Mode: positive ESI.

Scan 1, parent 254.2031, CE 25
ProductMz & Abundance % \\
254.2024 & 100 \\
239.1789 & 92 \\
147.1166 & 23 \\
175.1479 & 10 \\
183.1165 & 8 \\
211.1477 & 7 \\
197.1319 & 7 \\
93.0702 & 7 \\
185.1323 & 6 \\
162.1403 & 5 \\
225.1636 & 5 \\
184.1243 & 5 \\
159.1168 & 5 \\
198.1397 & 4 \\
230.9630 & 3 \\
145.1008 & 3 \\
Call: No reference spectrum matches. No confident formula. tR 13.6 min.

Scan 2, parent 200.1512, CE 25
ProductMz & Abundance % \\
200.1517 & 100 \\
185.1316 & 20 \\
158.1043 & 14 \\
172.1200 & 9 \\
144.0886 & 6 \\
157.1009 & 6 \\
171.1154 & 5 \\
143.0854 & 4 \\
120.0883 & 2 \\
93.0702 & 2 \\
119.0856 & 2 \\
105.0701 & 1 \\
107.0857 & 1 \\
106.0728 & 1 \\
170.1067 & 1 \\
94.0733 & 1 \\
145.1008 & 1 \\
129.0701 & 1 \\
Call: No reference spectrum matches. No confident formula. Precursor loses C2H4 to 172.1200, C3H6 to 158.1043, C4H8 to 144.0886. tR 13.6 min.

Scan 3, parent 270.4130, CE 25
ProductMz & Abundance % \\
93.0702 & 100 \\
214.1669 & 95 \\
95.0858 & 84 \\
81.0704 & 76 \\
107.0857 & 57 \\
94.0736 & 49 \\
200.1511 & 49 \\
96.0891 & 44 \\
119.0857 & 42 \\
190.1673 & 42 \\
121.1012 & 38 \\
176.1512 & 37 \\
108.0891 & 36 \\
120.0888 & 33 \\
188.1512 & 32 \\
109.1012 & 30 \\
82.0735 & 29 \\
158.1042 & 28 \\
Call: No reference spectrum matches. No confident formula. The spectrum may be mixed. tR 13.6 min.

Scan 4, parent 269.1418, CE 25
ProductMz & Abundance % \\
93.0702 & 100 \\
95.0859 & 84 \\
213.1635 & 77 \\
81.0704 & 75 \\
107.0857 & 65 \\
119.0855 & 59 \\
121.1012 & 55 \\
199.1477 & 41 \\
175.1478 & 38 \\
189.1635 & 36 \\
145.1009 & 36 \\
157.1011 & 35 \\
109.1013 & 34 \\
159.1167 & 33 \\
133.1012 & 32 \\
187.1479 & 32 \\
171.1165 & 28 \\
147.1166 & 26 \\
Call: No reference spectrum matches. No confident formula. By mass alone: 159.1167 C12H15+, 147.1166 C11H15+, 145.1009 C11H13+, 133.1012 C10H13+, 121.1012 C9H13+, 119.0855 C9H11+, 109.1013 C8H13+, 107.0857 C8H11+, 95.0859 C7H11+, 93.0702 C7H9+, 81.0704 C6H9+. The spectrum may be mixed. tR 13.6 min.

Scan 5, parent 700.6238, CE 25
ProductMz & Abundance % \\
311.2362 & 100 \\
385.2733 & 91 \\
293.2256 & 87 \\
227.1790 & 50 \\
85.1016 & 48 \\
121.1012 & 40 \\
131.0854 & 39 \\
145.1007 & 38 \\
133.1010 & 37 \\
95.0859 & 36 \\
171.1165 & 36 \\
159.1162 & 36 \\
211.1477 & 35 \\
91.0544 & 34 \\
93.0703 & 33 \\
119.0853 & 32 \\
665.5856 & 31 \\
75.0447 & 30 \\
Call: Tentative composition C45H82NO4+. tR 13.6 min.
Annotated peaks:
- 75.0447 C3H7O2+
- 85.1016 C6H13+
- 91.0544 C7H7+
- 93.0703 C7H9+
- 95.0859 C7H11+
- 119.0853 C9H11+
- 121.1012 C9H13+
- 131.0854 C10H11+
- 133.1010 C10H13+
- 145.1007 C11H13+
- 159.1162 C12H15+
- 171.1165 C13H15+
- 211.1477 C16H19+
- 227.1790 C17H23+
- 293.2256 C22H29+
- 311.2362 C22H31O+
- 385.2733 C25H37O3+
- 665.5856 C45H77O3+ (H2O + NH3 lost)

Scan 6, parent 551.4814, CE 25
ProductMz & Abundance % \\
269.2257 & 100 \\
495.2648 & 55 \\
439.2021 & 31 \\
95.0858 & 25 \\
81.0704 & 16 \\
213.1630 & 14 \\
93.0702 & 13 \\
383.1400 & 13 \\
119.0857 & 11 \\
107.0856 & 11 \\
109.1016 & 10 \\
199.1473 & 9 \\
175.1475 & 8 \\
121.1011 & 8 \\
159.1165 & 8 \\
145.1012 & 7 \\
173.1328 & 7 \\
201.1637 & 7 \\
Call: [M+H]+ of C38H62O2; probably VAE 18:1, CCCCCCCCC=CCCCCCCCC(=O)OCC=C(C)C=CC=C(C)C=CC1=C(C)CCCC1(C)C or a near isomer. tR 13.6 min.
Ranked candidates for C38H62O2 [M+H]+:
- VAE 18:1, CCCCCCCCC=CCCCCCCCC(=O)OCC=C(C)C=CC=C(C)C=CC1=C(C)CCCC1(C)C (0.76)
- CCCCCCCCC=CCCCCCCC(CC=C(C)C=CC=C(C)C=CC1=C(C)CCCC1(C)C)C(=O)O (0.04)
- not listed (0.20)
Annotated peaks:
- 81.0704 C6H9+
- 93.0702 C7H9+
- 95.0858 C7H11+
- 107.0856 C8H11+
- 109.1016 C8H13+
- 119.0857 C9H11+
- 121.1011 C9H13+
- 145.1012 C11H13+
- 159.1165 C12H15+
- 173.1328 C13H17+
- 201.1637 C15H21+
- 269.2257 C20H29+

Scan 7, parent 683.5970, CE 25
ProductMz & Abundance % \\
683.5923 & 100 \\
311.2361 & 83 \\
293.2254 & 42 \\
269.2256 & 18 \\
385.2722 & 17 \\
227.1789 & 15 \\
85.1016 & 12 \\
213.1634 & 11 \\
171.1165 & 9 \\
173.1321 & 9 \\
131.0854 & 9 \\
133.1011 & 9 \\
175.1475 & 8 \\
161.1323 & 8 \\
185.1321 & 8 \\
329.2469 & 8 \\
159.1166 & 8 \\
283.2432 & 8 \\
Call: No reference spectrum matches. No confident formula. By mass alone: 173.1321 C13H17+, 171.1165 C13H15+, 161.1323 C12H17+, 159.1166 C12H15+, 133.1011 C10H13+, 131.0854 C10H11+, 85.1016 C6H13+. tR 13.6 min.

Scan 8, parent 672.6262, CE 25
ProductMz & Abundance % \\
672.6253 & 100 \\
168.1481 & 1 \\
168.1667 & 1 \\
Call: The ion is C42H83NNaO3+. Another ion of the same compound would help confirm this. tR 13.7 min.

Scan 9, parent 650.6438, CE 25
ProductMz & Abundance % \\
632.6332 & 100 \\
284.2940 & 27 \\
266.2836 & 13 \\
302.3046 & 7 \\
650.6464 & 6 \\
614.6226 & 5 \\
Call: A weak lead: Cer 42:1;O2, C42H83NO3, [M+H]+. tR 13.7 min.
Annotated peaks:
- 266.2836 C18H36N+
- 284.2940 C18H38NO+
- 302.3046 C18H40NO2+
- 614.6226 C42H80NO+ (2 H2O lost)
- 632.6332 C42H82NO2+ (H2O lost)
- 650.6464 C42H84NO3+ precursor

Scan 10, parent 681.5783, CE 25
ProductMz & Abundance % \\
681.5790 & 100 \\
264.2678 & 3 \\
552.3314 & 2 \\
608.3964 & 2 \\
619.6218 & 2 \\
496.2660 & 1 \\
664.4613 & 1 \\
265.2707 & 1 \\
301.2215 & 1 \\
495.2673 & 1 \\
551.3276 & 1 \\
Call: Tentative composition C43H78NaO4+. Another ion of the same compound would help confirm this. tR 13.7 min.

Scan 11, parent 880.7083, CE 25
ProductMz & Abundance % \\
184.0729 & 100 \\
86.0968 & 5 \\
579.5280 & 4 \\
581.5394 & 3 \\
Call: Likely the lipid PC O-44:4 (C52H98NO7P, [M+H]+). tR 13.7 min.
Annotated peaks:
- 86.0968 C5H12N+
- 184.0729 C5H15NO4P+

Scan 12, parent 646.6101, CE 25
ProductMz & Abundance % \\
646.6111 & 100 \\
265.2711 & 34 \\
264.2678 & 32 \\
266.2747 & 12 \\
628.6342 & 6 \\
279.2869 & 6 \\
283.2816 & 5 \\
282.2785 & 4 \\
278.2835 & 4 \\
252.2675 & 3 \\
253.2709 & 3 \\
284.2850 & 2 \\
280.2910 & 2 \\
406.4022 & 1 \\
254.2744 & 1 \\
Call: The ion is C40H81NNaO3+. Another ion of the same compound would help confirm this. tR 13.7 min.

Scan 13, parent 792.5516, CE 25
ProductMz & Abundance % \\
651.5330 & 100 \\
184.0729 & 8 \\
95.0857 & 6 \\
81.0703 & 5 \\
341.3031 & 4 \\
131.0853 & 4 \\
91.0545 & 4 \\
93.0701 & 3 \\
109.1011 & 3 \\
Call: The ion is C45H79NO8P+. tR 13.7 min.

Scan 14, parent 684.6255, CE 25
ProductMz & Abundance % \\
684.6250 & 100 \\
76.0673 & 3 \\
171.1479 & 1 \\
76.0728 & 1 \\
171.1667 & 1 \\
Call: The ion is C43H83NNaO3+. Another ion of the same compound would help confirm this. tR 13.8 min.

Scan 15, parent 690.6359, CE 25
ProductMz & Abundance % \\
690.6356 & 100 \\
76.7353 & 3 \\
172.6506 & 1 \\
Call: The ion is C42H85NNaO4+. Another ion of the same compound would help confirm this. tR 13.8 min.

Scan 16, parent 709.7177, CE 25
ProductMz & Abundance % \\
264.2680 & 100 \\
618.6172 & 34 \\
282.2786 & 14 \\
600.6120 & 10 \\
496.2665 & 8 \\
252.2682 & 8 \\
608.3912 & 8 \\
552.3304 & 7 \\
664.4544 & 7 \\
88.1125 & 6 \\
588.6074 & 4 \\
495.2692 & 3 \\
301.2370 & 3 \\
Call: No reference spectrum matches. Ranked ion formulas (unconfirmed): C45H93N2O3+ (score 0.34, explains 45%). By mass alone: 88.1125 C5H14N+. tR 13.8 min.

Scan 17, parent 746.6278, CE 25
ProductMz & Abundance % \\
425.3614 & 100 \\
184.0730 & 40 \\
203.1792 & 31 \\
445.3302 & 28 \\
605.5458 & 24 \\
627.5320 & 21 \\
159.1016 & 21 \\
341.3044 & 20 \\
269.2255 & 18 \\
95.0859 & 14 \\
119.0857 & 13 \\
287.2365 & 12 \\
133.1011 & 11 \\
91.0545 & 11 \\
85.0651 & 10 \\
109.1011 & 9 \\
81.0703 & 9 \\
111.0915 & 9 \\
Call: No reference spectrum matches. No confident formula. By mass alone: 133.1011 C10H13+, 119.0857 C9H11+, 111.0915 C6H11N2+, 109.1011 C8H13+, 95.0859 C7H11+, 91.0545 C7H7+, 85.0651 C5H9O+, 81.0703 C6H9+. tR 13.8 min.

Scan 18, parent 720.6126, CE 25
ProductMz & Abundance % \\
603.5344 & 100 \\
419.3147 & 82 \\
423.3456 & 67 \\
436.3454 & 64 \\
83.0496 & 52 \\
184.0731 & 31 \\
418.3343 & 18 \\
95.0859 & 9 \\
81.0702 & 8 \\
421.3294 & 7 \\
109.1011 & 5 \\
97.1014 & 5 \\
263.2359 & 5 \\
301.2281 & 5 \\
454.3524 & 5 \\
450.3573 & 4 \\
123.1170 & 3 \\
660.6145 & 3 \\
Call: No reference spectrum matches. No confident formula. By mass alone: 109.1011 C8H13+, 97.1014 C7H13+, 95.0859 C7H11+, 83.0496 C5H7O+, 81.0702 C6H9+. tR 13.8 min.

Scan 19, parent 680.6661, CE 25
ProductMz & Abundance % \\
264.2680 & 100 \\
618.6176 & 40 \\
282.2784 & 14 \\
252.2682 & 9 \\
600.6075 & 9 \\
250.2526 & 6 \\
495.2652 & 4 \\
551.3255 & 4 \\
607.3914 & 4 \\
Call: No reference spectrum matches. Ranked ion formulas (unconfirmed): C42H86N3O3+ (score 0.62, explains 79%). Top candidate: [M+H]+ of C42H85N3O3. Under C42H86N3O3+: assigned ions: 618.6176 C41H80NO2+, 282.2784 C18H36NO+, 264.2680 C18H34N+, 252.2682 C17H34N+, 250.2526 C17H32N+. tR 13.8 min.

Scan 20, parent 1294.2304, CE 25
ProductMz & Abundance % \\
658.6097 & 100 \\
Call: Tentative composition C82H162N2NaO6+. Another ion of the same compound would help confirm this. Much of the strong signal is not assigned to this ion. tR 13.8 min.

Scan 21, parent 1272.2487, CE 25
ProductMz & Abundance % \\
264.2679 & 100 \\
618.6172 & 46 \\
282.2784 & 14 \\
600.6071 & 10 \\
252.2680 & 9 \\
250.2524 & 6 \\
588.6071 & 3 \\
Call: Tentative composition C82H163N2O6+. tR 13.8 min.
Annotated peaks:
- 250.2524 C17H32N+
- 252.2680 C17H34N+
- 264.2679 C18H34N+
- 282.2784 C18H36NO+

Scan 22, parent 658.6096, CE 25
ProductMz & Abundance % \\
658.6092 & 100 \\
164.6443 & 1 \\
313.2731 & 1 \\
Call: The ion is C41H81NNaO3+. Another ion of the same compound would help confirm this. tR 13.9 min.

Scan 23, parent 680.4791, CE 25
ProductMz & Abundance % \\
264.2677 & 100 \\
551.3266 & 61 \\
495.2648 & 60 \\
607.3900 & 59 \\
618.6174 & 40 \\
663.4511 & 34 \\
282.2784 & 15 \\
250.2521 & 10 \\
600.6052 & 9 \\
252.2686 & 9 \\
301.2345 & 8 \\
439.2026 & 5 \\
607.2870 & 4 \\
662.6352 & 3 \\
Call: Tentative composition C42H67NO4P+. A better scan would help confirm this. tR 14.0 min.

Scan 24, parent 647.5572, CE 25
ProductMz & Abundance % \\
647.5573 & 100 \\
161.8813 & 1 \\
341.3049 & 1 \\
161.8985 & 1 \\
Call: The ion is C39H76NaO5+. Another ion of the same compound would help confirm this. tR 14.0 min.

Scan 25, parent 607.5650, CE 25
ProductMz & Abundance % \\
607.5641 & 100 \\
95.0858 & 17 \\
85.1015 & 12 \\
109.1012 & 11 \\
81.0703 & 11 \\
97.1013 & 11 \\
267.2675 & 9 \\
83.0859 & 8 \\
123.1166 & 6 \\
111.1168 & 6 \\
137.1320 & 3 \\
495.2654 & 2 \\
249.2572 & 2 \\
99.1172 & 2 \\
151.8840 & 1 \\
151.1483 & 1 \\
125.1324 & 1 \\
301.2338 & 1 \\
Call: Tentative composition C39H75O4+. tR 14.0 min.
Annotated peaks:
- 81.0703 C6H9+
- 83.0859 C6H11+
- 85.1015 C6H13+
- 95.0858 C7H11+
- 97.1013 C7H13+
- 99.1172 C7H15+
- 109.1012 C8H13+
- 111.1168 C8H15+
- 123.1166 C9H15+
- 125.1324 C9H17+
- 137.1320 C10H17+
- 151.1483 C11H19+
- 249.2572 C18H33+
- 607.5641 C39H75O4+ precursor

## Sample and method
Sample origin: Mus musculus
MS platform: Thermo Q Exactive Plus Orbitrap
Study design: Hepatic lipidomics in mice tests how overexpressed LBP (LBP knock-in) changes liver lipid composition on normal or 16-week high-fat diet. A second set compares wild-type mice after 24 h fasting with and without 3 h N-acetylcysteine treatment.
Treatment: 24 h fasting then N-acetylcysteine
Material: liver
Time: 3 h NAC
Genotype: wild type
Method: positive mode, reversed phase C18
Title: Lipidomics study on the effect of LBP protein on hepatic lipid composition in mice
